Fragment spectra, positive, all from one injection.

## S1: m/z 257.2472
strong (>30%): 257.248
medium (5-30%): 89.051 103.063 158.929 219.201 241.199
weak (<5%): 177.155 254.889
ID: Ion formula probably C16H33O2+. A better scan would help confirm this. RT 3.6 min.

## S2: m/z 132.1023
strong (>30%): 132.102 [C6H14NO2+ precursor]
medium (5-30%): 86.096 [C5H12N+ (loss of CH2O2)] 90.906
ID: C6H14NO2+; most likely C6H13NO2 as [M+H]+. No structure assigned. Class: Carboxylic acids and derivatives. A better scan would help confirm this. RT 3.7 min.
Chance of each structure for C6H13NO2 [M+H]+: 0.31 Leucine, CC(C)CC(N)C(=O)O | 0.03 Isoleucine, CCC(C)C(N)C(=O)O | 0.66 not listed

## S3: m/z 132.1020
strong (>30%): 132.103 [C6H14NO2+ precursor]
medium (5-30%): 86.097 [C5H12N+ (loss of CH2O2)] 121.973
ID: C6H14NO2+; most likely C6H13NO2 as [M+H]+. No structure assigned. Class: Carboxylic acids and derivatives. A better scan would help confirm this. RT 3.8 min.
Chance of each structure for C6H13NO2 [M+H]+: 0.27 Isoleucine, CCC(C)C(N)C(=O)O | 0.05 Leucine, CC(C)CC(N)C(=O)O | 0.68 not listed

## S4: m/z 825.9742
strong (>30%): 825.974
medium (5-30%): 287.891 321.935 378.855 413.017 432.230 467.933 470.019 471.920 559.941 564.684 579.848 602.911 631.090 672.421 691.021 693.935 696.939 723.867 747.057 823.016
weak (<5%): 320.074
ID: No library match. No confident formula. Mass differences fit C5H7NO3 to 696.939, C5H8O4 to 693.935. RT 3.8 min.

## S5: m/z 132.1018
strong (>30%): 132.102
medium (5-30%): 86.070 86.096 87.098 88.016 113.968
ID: C6H14NO2+; most likely C6H13NO2 as [M+H]+. No structure assigned. RT 3.9 min.

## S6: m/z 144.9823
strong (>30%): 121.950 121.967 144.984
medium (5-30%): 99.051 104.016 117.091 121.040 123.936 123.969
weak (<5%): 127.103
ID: Reads as inorganic or metal-containing ion. A better scan would help confirm this. RT 3.9 min.

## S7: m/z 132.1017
strong (>30%): 86.095 [C5H12N+ (loss of CH2O2)] 87.097 121.965 132.102 [C6H14NO2+ precursor]
medium (5-30%): 122.032
ID: C6H14NO2+; most likely C6H13NO2 as [M+H]+. No structure assigned. Class: Carboxylic acids and derivatives. RT 3.9 min.
Chance of each structure for C6H13NO2 [M+H]+: 0.14 Leucine, CC(C)CC(N)C(=O)O | 0.08 Isoleucine, CCC(C)C(N)C(=O)O | 0.78 not listed

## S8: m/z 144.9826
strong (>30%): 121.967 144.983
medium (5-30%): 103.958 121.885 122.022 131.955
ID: Reads as inorganic or metal-containing ion. RT 3.9 min.

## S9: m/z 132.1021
strong (>30%): 86.097 [C5H12N+ (loss of CH2O2)] 132.101 [C6H14NO2+ precursor]
medium (5-30%): 121.969
ID: C6H14NO2+; most likely C6H13NO2 as [M+H]+. No structure assigned. Class: Carboxylic acids and derivatives. A better scan would help confirm this. RT 4.0 min.
Chance of each structure for C6H13NO2 [M+H]+: 0.26 Leucine, CC(C)CC(N)C(=O)O | 0.07 Isoleucine, CCC(C)C(N)C(=O)O | 0.67 not listed

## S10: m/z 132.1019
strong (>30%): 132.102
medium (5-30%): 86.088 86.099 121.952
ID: The ion is C6H14NO2+. RT 4.0 min.

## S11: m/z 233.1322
strong (>30%): 233.133 [C18H17+ precursor]
medium (5-30%): 91.054 [C7H7+ (loss of C11H10)] 117.067 218.107
weak (<5%): 86.099 92.061 105.071 [C8H9+ (loss of C10H8)] 106.077 158.124 177.081 178.079 191.086 [C15H11+ (loss of C3H6)] 192.072 203.073 204.096 204.778 205.048 205.094 206.100 219.105 225.066 231.115
ID: The ion is C18H17+. Class: Dibenzocycloheptenes. A better scan would help confirm this. RT 4.1 min.

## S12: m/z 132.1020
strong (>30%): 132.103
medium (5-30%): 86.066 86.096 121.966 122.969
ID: C6H14NO2+; most likely C6H13NO2 as [M+H]+. No structure assigned. RT 4.1 min.

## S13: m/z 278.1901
strong (>30%): 278.190 [C20H24N+ precursor]
medium (5-30%): 91.054 [C7H7+ (loss of C13H17N)] 191.085 [C15H11+ (loss of C5H13N)] 233.132 [C18H17+ (loss of C2H7N)]
weak (<5%): 105.072 [C8H9+ (loss of C12H15N)] 117.070 [C9H9+ (loss of C11H15N)] 154.069 155.086 [C12H11+ (loss of C8H13N)] 165.069 178.078 179.087 [C14H11+ (loss of C6H13N)] 190.079 192.055 192.087 203.083 204.089 205.102 [C16H13+ (loss of C4H11N)] 207.119 [C16H15+ (loss of C4H9N)] 217.102 218.110 219.111 234.134
ID: The ion is C20H24N+. A better scan would help confirm this. RT 4.2 min.

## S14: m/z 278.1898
strong (>30%): 278.189 [C20H24N+ precursor]
medium (5-30%): 117.072 [C9H9+ (loss of C11H15N)] 191.088 205.097 233.132 [C18H17+ (loss of C2H7N)] 234.132
weak (<5%): 91.055 [C7H7+ (loss of C13H17N)] 105.069 [C8H9+ (loss of C12H15N)] 106.075 155.085 [C12H11+ (loss of C8H13N)] 178.078 179.081 189.058 192.093 193.102 [C15H13+ (loss of C5H11N)] 203.069 203.086 204.093 206.099 207.116 [C16H15+ (loss of C4H9N)] 217.100 218.113
ID: The ion is C20H24N+. A better scan would help confirm this. RT 4.2 min.

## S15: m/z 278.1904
strong (>30%): 278.191 [C20H24N+ precursor]
medium (5-30%): 191.086 [C15H11+ (loss of C5H13N)] 218.109 233.132 [C18H17+ (loss of C2H7N)]
weak (<5%): 91.052 105.067 117.070 [C9H9+ (loss of C11H15N)] 129.069 [C10H9+ (loss of C10H15N)] 133.100 [C10H13+ (loss of C10H11N)] 155.084 [C12H11+ (loss of C8H13N)] 178.080 190.074 192.086 193.104 203.087 204.092 205.102 [C16H13+ (loss of C4H11N)] 208.117 216.102 219.125 232.111 234.130 [C17H16N+ (loss of C3H8)]
ID: The ion is C20H24N+. A better scan would help confirm this. RT 4.3 min.

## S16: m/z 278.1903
strong (>30%): 278.190 [C20H24N+ precursor]
medium (5-30%): 91.055 [C7H7+ (loss of C13H17N)] 117.067 191.082 205.101 [C16H13+ (loss of C4H11N)] 233.134 [C18H17+ (loss of C2H7N)] 234.129 [C17H16N+ (loss of C3H8)]
weak (<5%): 105.073 155.083 178.076 179.075 179.088 192.088 193.094 203.068 203.084 204.055 204.104 205.080 218.113 231.129 235.125
ID: The ion is C20H24N+. A better scan would help confirm this. RT 4.3 min.

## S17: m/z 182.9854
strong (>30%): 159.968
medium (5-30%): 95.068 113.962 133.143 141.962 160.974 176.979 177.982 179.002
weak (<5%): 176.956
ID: Reads as inorganic or metal-containing ion. RT 4.3 min.

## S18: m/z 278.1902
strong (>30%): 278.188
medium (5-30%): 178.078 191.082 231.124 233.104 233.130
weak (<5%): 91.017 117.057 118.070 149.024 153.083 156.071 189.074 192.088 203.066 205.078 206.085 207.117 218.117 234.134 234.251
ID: The ion is C20H24N+. RT 4.4 min.

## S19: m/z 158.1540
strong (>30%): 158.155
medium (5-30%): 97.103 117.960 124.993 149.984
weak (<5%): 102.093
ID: The ion is C9H20NO+. A better scan would help confirm this. RT 4.4 min.

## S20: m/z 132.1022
strong (>30%): 132.101 [C6H14NO2+ precursor]
medium (5-30%): 86.097 [C5H12N+ (loss of CH2O2)] 90.905 121.968
weak (<5%): 123.093
ID: C6H14NO2+; most likely C6H13NO2 as [M+H]+. No structure assigned. Class: Carboxylic acids and derivatives. RT 4.5 min.
Chance of each structure for C6H13NO2 [M+H]+: 0.14 Leucine, CC(C)CC(N)C(=O)O | 0.07 Isoleucine, CCC(C)C(N)C(=O)O | 0.79 not listed

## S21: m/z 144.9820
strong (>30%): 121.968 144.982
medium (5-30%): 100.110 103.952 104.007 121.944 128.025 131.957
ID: Reads as inorganic or metal-containing ion. A better scan would help confirm this. RT 4.5 min.

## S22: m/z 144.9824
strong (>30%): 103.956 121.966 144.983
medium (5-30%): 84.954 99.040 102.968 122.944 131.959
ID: Reads as inorganic or metal-containing ion. A better scan would help confirm this. RT 4.5 min.

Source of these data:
MS platform: maXis
Sample metadata: run type: pooled QC
Title: Staphylococcus healthy skin isolates
Repository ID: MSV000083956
